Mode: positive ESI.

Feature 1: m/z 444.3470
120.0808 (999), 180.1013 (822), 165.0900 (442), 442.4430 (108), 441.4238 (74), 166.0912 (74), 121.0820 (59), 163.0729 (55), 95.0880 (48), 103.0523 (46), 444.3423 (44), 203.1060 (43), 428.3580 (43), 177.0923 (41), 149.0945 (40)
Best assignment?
C28H46NO3+; most likely C28H45NO3 as [M+H]+. No structure assigned. A better scan would help confirm this. Retention 7.5 min.

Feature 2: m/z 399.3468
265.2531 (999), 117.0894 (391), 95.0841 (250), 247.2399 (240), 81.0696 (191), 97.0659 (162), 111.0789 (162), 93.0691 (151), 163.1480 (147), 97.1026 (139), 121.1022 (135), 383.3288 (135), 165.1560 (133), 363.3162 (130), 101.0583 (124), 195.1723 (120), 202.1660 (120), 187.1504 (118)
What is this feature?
Best ion formula, uncertain: C24H47O4+. A better scan would help confirm this. Retention 7.6 min.

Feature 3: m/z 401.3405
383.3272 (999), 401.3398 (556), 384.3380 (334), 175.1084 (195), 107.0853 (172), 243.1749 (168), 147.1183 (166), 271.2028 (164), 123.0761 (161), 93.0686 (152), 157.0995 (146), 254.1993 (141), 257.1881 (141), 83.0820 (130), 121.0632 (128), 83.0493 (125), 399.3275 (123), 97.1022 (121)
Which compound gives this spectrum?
Ion formula C27H45O2+; adduct and structure open. A better scan would help confirm this. Retention 7.8 min.

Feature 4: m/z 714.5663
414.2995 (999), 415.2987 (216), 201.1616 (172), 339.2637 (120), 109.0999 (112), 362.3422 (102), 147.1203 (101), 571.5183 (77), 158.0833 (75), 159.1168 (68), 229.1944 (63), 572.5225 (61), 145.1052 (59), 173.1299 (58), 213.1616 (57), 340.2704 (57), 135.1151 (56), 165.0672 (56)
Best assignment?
Peaks explained: 414.2995 C26H40NO3+, 362.3422 C24H44NO+, 109.0999 C8H13+. Best ion formula, uncertain: C44H76NO6+. Retention 7.6 min.

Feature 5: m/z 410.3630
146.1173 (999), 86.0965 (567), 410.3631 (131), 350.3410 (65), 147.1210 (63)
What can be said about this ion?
Fragments: 350.3410 C23H44NO+, 146.1173 C7H16NO2+, 86.0965 C5H12N+. Tentatively CCCCCCCCC=CCCCCCCCC(=O)NC(CC(C)C)C(=O)OC or a related isomer (C25H47NO3, [M+H]+). Retention 7.6 min.
Structure candidates for C25H47NO3 [M+H]+, most likely first: CCCCCCCCC=CCCCCCCCC(=O)NC(CC(C)C)C(=O)OC 62% | none of these 38%

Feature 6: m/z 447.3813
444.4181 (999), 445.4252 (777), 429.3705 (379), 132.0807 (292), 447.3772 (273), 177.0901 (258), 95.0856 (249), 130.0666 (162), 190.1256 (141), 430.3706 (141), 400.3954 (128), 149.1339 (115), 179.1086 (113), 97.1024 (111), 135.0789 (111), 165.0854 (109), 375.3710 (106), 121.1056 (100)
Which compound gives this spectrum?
Fragment formulas: 429.3705 C29H49O2+, 177.0901 C11H13O2+, 95.0856 C7H11+. C29H51O3+; most likely C29H50O3 as [M+H]+. No structure assigned. Much of the strong signal is not assigned to this ion. Retention 7.7 min.

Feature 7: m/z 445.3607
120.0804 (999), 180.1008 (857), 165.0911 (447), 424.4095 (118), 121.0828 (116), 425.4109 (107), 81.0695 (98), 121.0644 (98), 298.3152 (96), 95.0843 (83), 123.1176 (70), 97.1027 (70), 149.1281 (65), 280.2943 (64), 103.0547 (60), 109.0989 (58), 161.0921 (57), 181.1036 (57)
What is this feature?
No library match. No formula scored well. Small ions: 123.1176 C9H15+, 120.0804 C8H10N+, 81.0695 C6H9+. Commonly read as 120.0804 (phenylalanine immonium), though other structures fit. Retention 7.6 min.

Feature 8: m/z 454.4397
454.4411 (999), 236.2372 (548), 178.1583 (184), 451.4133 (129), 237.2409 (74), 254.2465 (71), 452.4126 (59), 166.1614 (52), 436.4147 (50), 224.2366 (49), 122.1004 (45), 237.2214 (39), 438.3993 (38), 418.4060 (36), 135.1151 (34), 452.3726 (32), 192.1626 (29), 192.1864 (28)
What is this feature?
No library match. Candidate ion formulas, none certain: C32H56N+ 0.51. If right, neutral C32H55N, [M+H]+. Retention 7.7 min.

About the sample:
Source: Homo sapiens
Acquired on: maXis
Clinical group: healthy
Method: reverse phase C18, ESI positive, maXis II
Material: feces
Extract: methanol-water (1:1)
Title: twin study
